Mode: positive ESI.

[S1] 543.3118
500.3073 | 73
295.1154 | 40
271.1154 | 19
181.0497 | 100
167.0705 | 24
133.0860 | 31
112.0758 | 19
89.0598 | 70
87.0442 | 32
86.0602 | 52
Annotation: Precursor loses HNCO to 500.3073. Fragments with one fitting formula: 133.0860 C6H13O3+, 112.0758 C6H10NO+, 89.0598 C4H9O2+, 87.0442 C4H7O2+, 86.0602 C4H8NO+. RT 1.9 min.

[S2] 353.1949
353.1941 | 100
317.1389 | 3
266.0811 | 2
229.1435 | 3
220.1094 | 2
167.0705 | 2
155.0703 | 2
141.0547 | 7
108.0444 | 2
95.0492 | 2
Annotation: Ion formula probably C17H30NaO6+. A better scan would help confirm this. RT 2.0 min.
Fragment ions: 353.1941 C17H30NaO6+ precursor; 229.1435 C12H21O4+; 167.0705 C9H11O3+; 155.0703 C8H11O3+; 141.0547 C7H9O3+; 95.0492 C6H7O+

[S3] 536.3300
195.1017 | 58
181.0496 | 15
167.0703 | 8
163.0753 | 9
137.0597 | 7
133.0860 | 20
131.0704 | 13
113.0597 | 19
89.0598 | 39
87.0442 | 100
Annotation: Ion formula probably C22H50NO13+. A better scan would help confirm this. RT 1.9 min.
Fragment ions: 195.1017 C11H15O3+; 181.0496 C9H9O4+; 167.0703 C9H11O3+; 163.0753 C10H11O2+; 137.0597 C8H9O2+; 133.0860 C6H13O3+; 131.0704 C6H11O3+; 113.0597 C6H9O2+; 89.0598 C4H9O2+; 87.0442 C4H7O2+

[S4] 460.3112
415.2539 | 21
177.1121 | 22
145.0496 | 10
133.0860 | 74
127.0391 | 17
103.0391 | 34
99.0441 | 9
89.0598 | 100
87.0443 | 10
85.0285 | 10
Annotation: Ion C20H46NO10+, likely [M+NH4]+ of C20H42O10; structure open. Class: Organooxygen compounds. RT 1.9 min.
Possible structures for C20H42O10 [M+NH4]+ (probability): PEG-10EO, CCOCCOCCOCCOCCOCCOCCOCCOCCOCCO, p=54%; not listed, p=46%
Fragment ions: 415.2539 C18H39O10+ (C2H7N lost); 177.1121 C8H17O4+; 145.0496 C6H9O4+; 133.0860 C6H13O3+; 127.0391 C6H7O3+; 103.0391 C4H7O3+; 99.0441 C5H7O2+; 89.0598 C4H9O2+; 87.0443 C4H7O2+; 85.0285 C4H5O2+

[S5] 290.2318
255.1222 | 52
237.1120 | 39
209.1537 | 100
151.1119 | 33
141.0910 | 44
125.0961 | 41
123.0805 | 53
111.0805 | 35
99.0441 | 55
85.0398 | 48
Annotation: Ion formula probably C15H32NO4+. RT 2.0 min.
Fragment ions: 209.1537 C13H21O2+ (C2H11NO2 lost); 151.1119 C10H15O+; 141.0910 C8H13O2+; 125.0961 C8H13O+; 111.0805 C7H11O+; 99.0441 C5H7O2+

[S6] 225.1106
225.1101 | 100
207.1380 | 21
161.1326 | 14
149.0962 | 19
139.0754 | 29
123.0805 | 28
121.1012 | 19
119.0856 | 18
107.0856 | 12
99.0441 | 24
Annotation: Ion formula probably C10H18NaO4+. The call may need more than this one scan. RT 1.9 min.
Fragment ions: 225.1101 C10H18NaO4+ precursor; 149.0962 C10H13O+ (H5NaO3 lost); 139.0754 C8H11O2+ (C2H7NaO2 lost); 121.1012 C9H13+; 119.0856 C9H11+; 107.0856 C8H11+; 99.0441 C5H7O2+

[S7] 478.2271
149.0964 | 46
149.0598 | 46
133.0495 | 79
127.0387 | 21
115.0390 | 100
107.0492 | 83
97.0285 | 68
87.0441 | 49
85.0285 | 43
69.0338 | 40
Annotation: [M+NH4]+ of C21H32O11; a weak lead is CC(CCc1ccc(O)cc1)OC1OC(COC2OCC(O)(CO)C2O)C(O)C(O)C1O or something close to it. Class: Fatty Acyls. RT 1.9 min.
Possible structures for C21H32O11 [M+NH4]+ (probability): CC(CCc1ccc(O)cc1)OC1OC(COC2OCC(O)(CO)C2O)C(O)C(O)C1O, p=61%; CC(CCc1ccc(O)cc1)OC1OC(COC2OC(CO)C(O)C2O)C(O)C(O)C1O, p=6%; CC(CCc1ccc(O)cc1)OC1OC(COC2OCC(O)C(O)C2O)C(O)C(O)C1O, p=3%; not listed, p=30%
Fragment ions: 149.0964 C10H13O+; 149.0598 C9H9O2+; 133.0495 C5H9O4+; 127.0387 C6H7O3+; 115.0390 C5H7O3+; 107.0492 C7H7O+; 97.0285 C5H5O2+; 87.0441 C4H7O2+; 85.0285 C4H5O2+; 69.0338 C4H5O+

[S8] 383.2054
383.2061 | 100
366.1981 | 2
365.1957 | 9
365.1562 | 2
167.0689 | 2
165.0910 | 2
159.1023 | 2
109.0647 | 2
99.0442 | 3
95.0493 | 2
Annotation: Ion C18H32NaO7+, likely [M+Na]+ of C18H32O7; structure open. A better scan would help confirm this. RT 1.9 min.
Fragment ions: 383.2061 C18H32NaO7+ precursor; 167.0689 C7H12NaO3+; 165.0910 C10H13O2+; 159.1023 C8H15O3+; 109.0647 C7H9O+; 99.0442 C5H7O2+; 95.0493 C6H7O+

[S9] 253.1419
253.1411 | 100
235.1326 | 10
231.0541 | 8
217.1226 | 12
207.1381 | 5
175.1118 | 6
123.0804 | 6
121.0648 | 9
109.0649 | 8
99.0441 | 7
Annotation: Precursor loses H2O to 235.1326. Fragments with one fitting formula: 121.0648 C8H9O+, 109.0649 C7H9O+, 99.0441 C5H7O2+. RT 1.9 min.

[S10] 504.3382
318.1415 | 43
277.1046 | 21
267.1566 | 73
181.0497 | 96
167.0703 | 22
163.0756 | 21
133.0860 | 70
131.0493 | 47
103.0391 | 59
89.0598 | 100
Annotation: Ion C22H50NO11+, likely [M+NH4]+ of C22H46O11; structure open. Class: Organooxygen compounds. RT 1.9 min.
Possible structures for C22H46O11 [M+NH4]+ (probability): CCOCCOCCOCCOCCOCCOCCOCCOCCOCCOCCO, p=9%; OCCOCCOCCOCCOCCCCOCCOCCOCCOCCOCCO, p=6%; not listed, p=85%
Fragment ions: 181.0497 C9H9O4+; 167.0703 C9H11O3+; 163.0756 C10H11O2+; 133.0860 C6H13O3+; 131.0493 C9H7O+; 103.0391 C4H7O3+; 89.0598 C4H9O2+

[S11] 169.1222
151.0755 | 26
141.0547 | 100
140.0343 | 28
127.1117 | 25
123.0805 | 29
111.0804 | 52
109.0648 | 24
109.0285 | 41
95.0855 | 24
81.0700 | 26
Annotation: Ion C10H17O2+, likely [M+H]+ of C10H16O2; structure open. RT 1.9 min.
Fragment ions: 127.1117 C8H15O+ (C2H2O lost); 111.0804 C7H11O+ (C3H6O lost); 109.0648 C7H9O+ (C3H8O lost); 95.0855 C7H11+ (C3H6O2 lost); 81.0700 C6H9+ (C4H8O2 lost)

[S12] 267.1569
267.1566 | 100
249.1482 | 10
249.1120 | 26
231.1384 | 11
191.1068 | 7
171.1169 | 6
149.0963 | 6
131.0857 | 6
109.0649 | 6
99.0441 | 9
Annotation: Ion formula probably C13H24NaO4+. A better scan would help confirm this. RT 2.0 min.

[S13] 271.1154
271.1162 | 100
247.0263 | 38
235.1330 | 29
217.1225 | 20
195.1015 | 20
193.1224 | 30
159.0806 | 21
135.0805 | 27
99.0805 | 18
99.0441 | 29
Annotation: Ion formula C11H20NaO6+; adduct and structure open. Another ion of the same compound would help confirm this. RT 1.9 min.
Fragment ions: 271.1162 C11H20NaO6+ precursor; 195.1015 C11H15O3+ (H5NaO3 lost); 135.0805 C9H11O+; 99.0805 C6H11O+; 99.0441 C5H7O2+

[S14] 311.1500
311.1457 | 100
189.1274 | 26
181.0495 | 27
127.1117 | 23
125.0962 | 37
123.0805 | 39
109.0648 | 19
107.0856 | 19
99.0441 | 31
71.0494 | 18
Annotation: Formula candidates: C16H23O6+ (score 0.69, explains 91%); C17H19N4O2+ (score 0.27, explains 86%). The first would be C16H22O6 as [M+H]+. If C16H23O6+: fragment formulas: 189.1274 C13H17O+, 181.0495 C9H9O4+, 127.1117 C8H15O+, 125.0962 C8H13O+, 109.0648 C7H9O+, 107.0856 C8H11+, 99.0441 C5H7O2+, 71.0494 C4H7O+. RT 2.0 min.

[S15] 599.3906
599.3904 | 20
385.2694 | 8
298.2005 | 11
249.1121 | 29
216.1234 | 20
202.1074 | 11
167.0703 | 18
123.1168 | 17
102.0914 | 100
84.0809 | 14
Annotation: Fragments with one fitting formula: 123.1168 C9H15+, 102.0914 C5H12NO+, 84.0809 C5H10N+. Formula candidates: C31H55N2O9+ (score 0.47, explains 94%). RT 1.9 min.

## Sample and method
Organism: Homo sapiens
Mass spectrometer: Q Exactive
Material: oral cavity swab
Method: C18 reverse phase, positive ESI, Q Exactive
Extract: ethanol-water (9:1)
Time: day 14
Accession: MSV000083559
